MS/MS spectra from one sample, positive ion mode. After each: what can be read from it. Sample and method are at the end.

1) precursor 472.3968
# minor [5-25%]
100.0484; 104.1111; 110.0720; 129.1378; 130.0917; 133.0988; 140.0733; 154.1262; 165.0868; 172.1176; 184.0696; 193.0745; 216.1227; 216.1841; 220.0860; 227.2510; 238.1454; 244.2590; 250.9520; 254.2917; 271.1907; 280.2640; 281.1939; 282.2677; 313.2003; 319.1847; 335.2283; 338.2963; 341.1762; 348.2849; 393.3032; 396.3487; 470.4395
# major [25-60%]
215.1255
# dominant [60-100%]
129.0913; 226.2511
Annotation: Best ion formula, uncertain: C27H54NO5+. (p = 0.60). Observed at 7.6 min.
Peak assignments: 129.0913 = C7H13O2+ | 215.1255 = C11H19O4+ | 216.1227 = C10H18NO4+ | 226.2511 = C15H32N+ | 271.1907 = C15H27O4+ | 280.2640 = C18H34NO+

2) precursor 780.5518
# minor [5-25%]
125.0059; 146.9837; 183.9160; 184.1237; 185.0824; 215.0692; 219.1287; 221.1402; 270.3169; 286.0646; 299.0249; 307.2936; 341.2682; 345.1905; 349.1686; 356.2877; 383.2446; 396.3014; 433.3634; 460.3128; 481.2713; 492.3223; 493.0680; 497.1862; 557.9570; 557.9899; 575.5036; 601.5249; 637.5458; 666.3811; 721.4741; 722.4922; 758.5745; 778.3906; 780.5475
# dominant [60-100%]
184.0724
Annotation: C44H79NO8P+; most likely C44H78NO8P as [M+H]+. No structure assigned. Class: Glycerophospholipids. (p = 0.75). Observed at 7.4 min.
Peak assignments: 146.9837 = C4H4O4P+ | 184.0724 = C5H15NO4P+ | 215.0692 = C13H11O3+ | 341.2682 = C20H37O4+ | 433.3634 = C28H49O3+ | 481.2713 = C26H42O6P+ | 492.3223 = C28H47NO4P+ | 721.4741 = C41H70O8P+ (loss of C3H9N) | 780.5475 = C44H79NO8P+ precursor

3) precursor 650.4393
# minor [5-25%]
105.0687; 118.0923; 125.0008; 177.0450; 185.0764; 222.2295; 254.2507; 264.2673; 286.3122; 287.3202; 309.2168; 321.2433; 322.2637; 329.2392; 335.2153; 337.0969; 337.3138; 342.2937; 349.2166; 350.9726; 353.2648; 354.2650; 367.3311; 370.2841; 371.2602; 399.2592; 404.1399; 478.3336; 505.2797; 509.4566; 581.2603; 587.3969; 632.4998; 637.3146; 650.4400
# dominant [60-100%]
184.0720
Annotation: Tentatively the lipid PC 25:1;O (C33H64NO9P, [M+H]+). This scan alone may not settle the call. (p = 0.53). Observed at 7.7 min.
Peak assignments: 105.0687 = C8H9+ | 184.0720 = C5H15NO4P+ | 264.2673 = C18H34N+ | 309.2168 = C15H34O4P+ | 349.2166 = C24H29O2+ | 353.2648 = C21H37O4+ | 354.2650 = C20H36NO4+ | 509.4566 = C32H61O4+ | 650.4400 = C33H65NO9P+ precursor

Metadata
Species: Homo sapiens
Mass spectrometer: maXis
Sample: treatment: culture in medium at set pH; dose: pH 8.5; clinical group: cystic fibrosis; material: cystic fibrosis sputum
Data set: WinCF pH Experiment Dec 2015
